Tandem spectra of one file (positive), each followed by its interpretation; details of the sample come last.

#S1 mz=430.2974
[59.0613,100];
[60.0816,2];
[74.0973,6] = C4H12N+;
[76.0402,5] = C2H6NO2+;
[81.0707,8] = C6H9+;
[85.0292,6] = C4H5O2+;
[85.0655,6] = C5H9O+;
[88.1128,79] = C5H14N+;
[89.1161,2];
[91.9331,2];
[95.0863,5] = C7H11+;
[99.0448,6] = C5H7O2+;
[102.0919,5] = C5H12NO+;
[102.1284,41] = C6H16N+;
[115.0395,4] = C5H7O3+;
[119.0496,2];
[119.0857,4] = C9H11+;
[123.1171,7] = C9H15+;
[158.0819,2];
[159.0659,9] = C7H11O4+;
[209.1336,3];
[213.1637,2];
[216.1230,18] = C10H18NO4+;
[225.1122,16] = C12H17O4+;
[227.1444,2];
[319.2418,4] = C24H31+;
[337.2513,9];
[412.2862,17] = C26H38NO3+
Call: Tentative composition C26H40NO4+. A better scan would help confirm this. Observed at 1.9 min.

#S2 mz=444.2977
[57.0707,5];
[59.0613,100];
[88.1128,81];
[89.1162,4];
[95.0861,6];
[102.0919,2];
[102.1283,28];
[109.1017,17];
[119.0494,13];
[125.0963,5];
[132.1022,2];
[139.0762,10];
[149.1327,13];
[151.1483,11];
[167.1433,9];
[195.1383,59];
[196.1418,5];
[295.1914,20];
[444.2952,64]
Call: By mass alone: 109.1017 C8H13+, 102.1283 C6H16N+, 95.0861 C7H11+, 88.1128 C5H14N+, 59.0613 C2H7N2+. No formula scored well. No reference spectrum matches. Observed at 1.9 min.

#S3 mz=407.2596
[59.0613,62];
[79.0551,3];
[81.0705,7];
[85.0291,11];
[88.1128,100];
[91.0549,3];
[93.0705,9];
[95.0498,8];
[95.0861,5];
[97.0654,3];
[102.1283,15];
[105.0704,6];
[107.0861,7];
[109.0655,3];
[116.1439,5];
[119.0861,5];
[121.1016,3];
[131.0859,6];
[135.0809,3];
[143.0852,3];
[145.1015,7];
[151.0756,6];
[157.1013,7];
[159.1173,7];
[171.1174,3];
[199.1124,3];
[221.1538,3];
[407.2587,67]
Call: By mass alone: 131.0859 C10H11+, 119.0861 C9H11+, 116.1439 C7H18N+, 107.0861 C8H11+, 105.0704 C8H9+, 102.1283 C6H16N+, 95.0861 C7H11+, 93.0705 C7H9+, 88.1128 C5H14N+, 85.0291 C4H5O2+, 81.0705 C6H9+, 59.0613 C2H7N2+. No formula scored well. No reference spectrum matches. Observed at 1.9 min.

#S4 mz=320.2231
[57.0707,3];
[59.0613,34];
[69.0706,3] = C5H9+;
[75.0449,42] = C3H7O2+;
[81.0706,6] = C6H9+;
[83.0499,3] = C5H7O+;
[83.0862,3] = C6H11+;
[85.0654,8] = C5H9O+;
[88.1126,6] = C5H14N+;
[91.0548,2];
[91.9284,4];
[95.0862,3];
[97.0652,3];
[98.9757,3];
[113.0605,3] = C6H9O2+;
[119.0495,43] = C8H7O+;
[123.1176,3];
[163.0755,69] = C10H11O2+;
[164.0789,6];
[180.1024,16] = C10H14NO2+;
[183.0421,7];
[195.0319,3];
[220.1336,53] = C13H18NO2+;
[221.1371,6];
[229.0033,3];
[261.0290,6];
[289.0320,10];
[320.2226,100] = precursor
Call: C19H30NO3+; most likely C19H29NO3 as [M+H]+. No structure assigned. Observed at 2.0 min.

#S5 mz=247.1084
[57.0708,5] = C4H9+;
[70.0661,6] = C4H8N+;
[84.9604,46];
[88.0764,17] = C4H10NO+;
[102.0921,6];
[102.9711,6];
[106.0869,10];
[113.0602,3];
[124.0874,6];
[125.9866,4];
[130.0655,20] = C9H8N+;
[140.0499,5] = C10H6N+;
[143.9973,7];
[144.0811,12] = C10H10N+;
[155.0605,14] = C10H7N2+;
[156.0689,5];
[157.0525,3];
[158.0603,6] = C10H8NO+;
[163.0284,6];
[183.0558,16] = C11H7N2O+;
[184.0616,3];
[187.0871,3];
[188.0708,11] = C11H10NO2+;
[200.0583,4];
[215.0819,100] = C12H11N2O2+;
[216.0851,13];
[228.2326,8];
[229.2359,2]
Call: C13H15N2O3+; most likely C13H14N2O3 as [M+H]+. No structure assigned. Observed at 2.0 min.

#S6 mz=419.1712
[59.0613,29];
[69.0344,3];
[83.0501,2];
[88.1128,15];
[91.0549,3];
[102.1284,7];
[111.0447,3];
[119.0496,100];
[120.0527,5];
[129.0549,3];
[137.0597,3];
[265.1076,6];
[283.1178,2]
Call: By mass alone: 102.1284 C6H16N+, 88.1128 C5H14N+, 59.0613 C2H7N2+. Formula candidates: C23H23N4O4+ 0.49. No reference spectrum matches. Observed at 2.0 min.

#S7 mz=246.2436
[57.0707,2] = C4H9+;
[70.0660,6];
[71.0864,1] = C5H11+;
[84.9604,15];
[85.1019,1] = C6H13+;
[88.0764,11];
[102.0920,3];
[102.9709,2];
[106.0868,8];
[124.0875,1];
[125.9866,2];
[130.0657,2];
[143.9972,2];
[144.0813,1];
[145.0175,1];
[155.0606,1];
[158.0601,1];
[162.0077,1];
[163.0284,2];
[183.0560,1];
[188.0708,1];
[202.2167,1] = C12H28NO+;
[215.0820,9];
[228.2326,6] = C14H30NO+;
[229.2360,1];
[246.2430,100] = precursor
Call: Ion formula C14H32NO2+; adduct and structure open. Observed at 2.0 min.

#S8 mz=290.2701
[57.0707,3] = C4H9+;
[70.0659,7] = C4H8N+;
[71.0864,2];
[88.0764,18] = C4H10NO+;
[88.1125,2];
[91.9312,1];
[102.0920,9] = C5H12NO+;
[102.1282,2] = C6H16N+;
[109.1016,1];
[227.0821,2];
[228.2326,46] = C14H30NO+;
[229.2364,5];
[250.1787,1];
[259.1081,2];
[272.2586,3] = C16H34NO2+;
[290.2695,100] = precursor
Call: Likely 2-[decyl-[2-(2-hydroxyethoxy)ethyl]amino]ethanol, CCCCCCCCCCN(CCO)CCOCCO or a close isomer (C16H35NO3, [M+H]+). Observed at 2.0 min.
Ranked candidates for C16H35NO3 [M+H]+: 2-[decyl-[2-(2-hydroxyethoxy)ethyl]amino]ethanol, CCCCCCCCCCN(CCO)CCOCCO, p=0.71 | none of these, p=0.29

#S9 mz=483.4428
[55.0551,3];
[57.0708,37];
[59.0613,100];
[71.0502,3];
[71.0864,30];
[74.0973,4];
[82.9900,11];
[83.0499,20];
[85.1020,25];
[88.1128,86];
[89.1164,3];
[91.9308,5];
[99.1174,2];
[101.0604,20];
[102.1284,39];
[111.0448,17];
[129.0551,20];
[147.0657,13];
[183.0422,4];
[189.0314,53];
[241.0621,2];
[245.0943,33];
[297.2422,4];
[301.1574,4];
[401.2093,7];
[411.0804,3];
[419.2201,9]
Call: Ion formula C30H59O4+; adduct and structure open. A better scan would help confirm this. Some main peaks are unassigned, so the spectrum may be mixed. Observed at 2.0 min.

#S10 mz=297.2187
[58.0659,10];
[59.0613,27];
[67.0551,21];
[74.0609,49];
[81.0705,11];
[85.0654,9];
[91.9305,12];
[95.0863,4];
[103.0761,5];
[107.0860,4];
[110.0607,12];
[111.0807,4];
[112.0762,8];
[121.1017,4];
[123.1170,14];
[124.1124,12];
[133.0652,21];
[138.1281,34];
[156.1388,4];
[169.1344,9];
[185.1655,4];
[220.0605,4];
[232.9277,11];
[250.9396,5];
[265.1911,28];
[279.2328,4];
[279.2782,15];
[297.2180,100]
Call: By mass alone: 138.1281 C9H16N+, 121.1017 C9H13+, 107.0860 C8H11+, 95.0863 C7H11+, 81.0705 C6H9+, 74.0609 C3H8NO+, 67.0551 C5H7+, 59.0613 C2H7N2+, 58.0659 C3H8N+. Formula candidates: C16H29N2O3+ 0.22. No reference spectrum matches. Observed at 2.0 min.

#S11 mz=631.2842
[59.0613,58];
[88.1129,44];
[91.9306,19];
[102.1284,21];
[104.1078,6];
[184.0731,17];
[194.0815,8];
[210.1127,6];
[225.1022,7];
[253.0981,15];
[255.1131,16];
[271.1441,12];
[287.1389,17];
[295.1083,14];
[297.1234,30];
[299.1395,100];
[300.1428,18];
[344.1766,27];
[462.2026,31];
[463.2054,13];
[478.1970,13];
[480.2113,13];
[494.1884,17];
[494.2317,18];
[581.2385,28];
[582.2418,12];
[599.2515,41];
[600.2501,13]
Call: By mass alone: 104.1078 C5H14NO+, 102.1284 C6H16N+, 88.1129 C5H14N+, 59.0613 C2H7N2+. No formula scored well. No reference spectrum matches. Observed at 2.0 min.

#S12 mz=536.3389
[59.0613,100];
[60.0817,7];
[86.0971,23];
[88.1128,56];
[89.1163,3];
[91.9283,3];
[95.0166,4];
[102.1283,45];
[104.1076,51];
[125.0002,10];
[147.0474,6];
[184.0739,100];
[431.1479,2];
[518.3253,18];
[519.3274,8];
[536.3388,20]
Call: By mass alone: 104.1076 C5H14NO+, 102.1283 C6H16N+, 88.1128 C5H14N+, 86.0971 C5H12N+, 60.0817 C3H10N+, 59.0613 C2H7N2+. Often a marker: 104.1076 (choline); isomers are possible. No formula scored well. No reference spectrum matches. Observed at 2.0 min.

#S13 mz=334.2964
[57.0708,4] = C4H9+;
[59.0613,18];
[70.0659,10] = C4H8N+;
[74.0972,8] = C4H12N+;
[75.0447,1];
[83.0499,1];
[85.0657,2] = C5H9O+;
[88.0764,5] = C4H10NO+;
[88.1129,4] = C5H14N+;
[89.0606,1];
[91.9305,7];
[97.0654,1];
[99.0446,3] = C5H7O2+;
[102.0920,2] = C5H12NO+;
[102.1283,2] = C6H16N+;
[118.0867,40] = C5H12NO2+;
[121.1017,2];
[125.0963,1];
[132.1023,8] = C6H14NO2+;
[146.1178,7] = C7H16NO2+;
[147.0808,8];
[153.0910,2] = C9H13O2+;
[184.2062,1];
[214.9950,2];
[228.2322,13] = C14H30NO+;
[272.2588,36] = C16H34NO2+;
[273.2617,3];
[334.2957,100] = precursor
Call: C18H40NO4+; most likely C18H40NO4 as [M]+. No structure assigned. Observed at 2.0 min.
Ranked candidates: CCCCCCCCCC[N+](CCO)(CCO)CCOCCO as [M]+ (in silico), p=0.12 | 2-[2-[decyl-[2-(2-hydroxyethoxy)ethyl]amino]ethoxy]ethanol, CCCCCCCCCCN(CCOCCO)CCOCCO as [M+H]+, p=0.07 | none of these, p=0.81

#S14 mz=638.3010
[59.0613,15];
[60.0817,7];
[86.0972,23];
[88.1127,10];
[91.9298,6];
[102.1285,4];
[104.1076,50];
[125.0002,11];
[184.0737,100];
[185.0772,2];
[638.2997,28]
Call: By mass alone: 104.1076 C5H14NO+, 88.1127 C5H14N+, 86.0972 C5H12N+, 60.0817 C3H10N+, 59.0613 C2H7N2+. Often a marker: 104.1076 (choline); isomers are possible. No formula scored well. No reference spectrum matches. Observed at 2.0 min.

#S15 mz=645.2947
[59.0613,96] = C2H7N2+;
[86.0972,6] = C5H12N+;
[88.1127,41] = C5H14N+;
[91.9303,9];
[102.1283,33] = C6H16N+;
[104.1077,22] = C5H14NO+;
[152.0710,6] = C8H10NO2+;
[184.0735,23];
[194.0809,7];
[225.1035,7] = C14H13N2O+;
[253.0974,29] = C15H13N2O2+;
[295.1078,41] = C17H15N2O3+;
[297.1241,36] = C17H17N2O3+;
[301.1554,26] = C17H21N2O3+;
[344.1751,47];
[402.1817,7] = C24H24N3O3+;
[403.1887,10] = C21H27N2O6+;
[462.2028,83] = C26H28N3O5+;
[463.2096,38] = C23H31N2O8+;
[494.2289,100];
[495.2339,11];
[522.2284,10];
[525.6366,5];
[576.6062,6];
[581.2429,66] = C33H33N4O6+;
[582.2406,22];
[613.2678,28] = C34H37N4O7+;
[614.2682,7]
Call: C35H41N4O8+; most likely C35H40N4O8 as [M+H]+. No structure assigned. Observed at 2.0 min.
Ranked candidates for C35H40N4O8 [M+H]+: C=CC1=C(C)C(=C(OC)c2[nH]c(C(OC)c3[nH]c(C=C4NC(=O)C(C)=C4C=C)c(C)c3CCC(=O)O)c(CCC(=O)O)c2C)NC1=O, p=0.19 | none of these, p=0.81

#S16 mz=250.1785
[57.0705,2];
[81.0707,2];
[86.0970,11] = C5H12N+;
[88.9532,9];
[91.9318,3];
[95.0863,2];
[113.0598,2];
[118.1230,25] = C6H16NO+;
[119.0493,8];
[121.1015,3] = C9H13+;
[123.0805,3] = C8H11O+;
[132.1386,62] = C7H18NO+;
[133.1419,10];
[149.0235,22];
[159.0803,3];
[159.1168,2];
[171.2045,2];
[191.0712,2];
[250.1779,100] = precursor
Call: C13H25NNaO2+; most likely C13H25NO2 as [M+Na]+. No structure assigned. This ion alone may not settle the call. Observed at 2.0 min.

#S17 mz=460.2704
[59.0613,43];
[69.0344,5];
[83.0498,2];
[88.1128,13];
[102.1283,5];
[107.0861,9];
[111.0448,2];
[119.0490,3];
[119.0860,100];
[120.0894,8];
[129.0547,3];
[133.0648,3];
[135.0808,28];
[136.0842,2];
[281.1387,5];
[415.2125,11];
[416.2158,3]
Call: Precursor loses C2H7N to 415.2125. By mass alone: 119.0860 C9H11+, 107.0861 C8H11+, 102.1283 C6H16N+, 88.1128 C5H14N+, 59.0613 C2H7N2+. No formula scored well. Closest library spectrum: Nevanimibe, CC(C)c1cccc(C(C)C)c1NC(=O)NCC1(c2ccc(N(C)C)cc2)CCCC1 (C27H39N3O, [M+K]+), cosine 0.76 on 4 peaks; too weak to name it. Observed at 2.0 min.

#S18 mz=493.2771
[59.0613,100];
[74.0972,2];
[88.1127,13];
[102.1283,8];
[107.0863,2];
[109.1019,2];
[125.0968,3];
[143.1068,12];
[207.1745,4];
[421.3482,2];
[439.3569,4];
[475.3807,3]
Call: By mass alone: 102.1283 C6H16N+, 88.1127 C5H14N+, 59.0613 C2H7N2+. No formula scored well. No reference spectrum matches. Observed at 2.0 min.

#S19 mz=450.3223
[59.0613,63];
[74.0972,7] = C4H12N+;
[76.0401,26] = C2H6NO2+;
[81.0705,8] = C6H9+;
[83.0498,7] = C5H7O+;
[88.1127,33] = C5H14N+;
[89.1161,7];
[95.0862,8] = C7H11+;
[102.1283,7] = C6H16N+;
[107.0860,8] = C8H11+;
[121.1016,8] = C9H13+;
[135.1171,9] = C10H15+;
[145.1012,7] = C11H13+;
[147.1170,8] = C11H15+;
[149.1323,7] = C11H17+;
[158.0812,12] = C7H12NO3+;
[161.1327,8] = C12H17+;
[175.0157,9];
[175.1483,7] = C13H19+;
[189.1639,6] = C14H21+;
[201.1640,12] = C15H21+;
[215.1802,8] = C16H23+;
[321.2583,14] = C24H33+;
[331.1306,11];
[339.2688,17] = C24H35O+;
[414.3010,100] = C26H40NO3+;
[415.3037,26];
[432.3109,20] = C26H42NO4+
Call: Likely Glycoursodeoxycholic acid, CC(CCC(=O)NCC(=O)O)C1CCC2C3C(O)CC4CC(O)CCC4(C)C3CCC12C or a close isomer (C26H43NO5, [M+H]+). Likely class: Steroids and steroid derivatives. Observed at 2.0 min.
Ranked candidates for C26H43NO5 [M+H]+: glycodeoxycholic acid, CC(CCC(=O)NCC(=O)O)C1CCC2C3CCC4CC(O)CCC4(C)C3CC(O)C12C, p=0.07 | Glycoursodeoxycholic acid, CC(CCC(=O)NCC(=O)O)C1CCC2C3C(O)CC4CC(O)CCC4(C)C3CCC12C, p=0.04 | none of these, p=0.89

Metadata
Source: Homo sapiens
MS platform: Q-Exactive
Preparation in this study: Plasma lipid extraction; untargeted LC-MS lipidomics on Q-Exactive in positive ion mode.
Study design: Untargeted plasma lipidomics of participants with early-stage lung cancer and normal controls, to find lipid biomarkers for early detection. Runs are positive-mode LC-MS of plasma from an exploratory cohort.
Method: positive mode LC-MS, Q-Exactive
Material: plasma
Clinical group: normal control
Data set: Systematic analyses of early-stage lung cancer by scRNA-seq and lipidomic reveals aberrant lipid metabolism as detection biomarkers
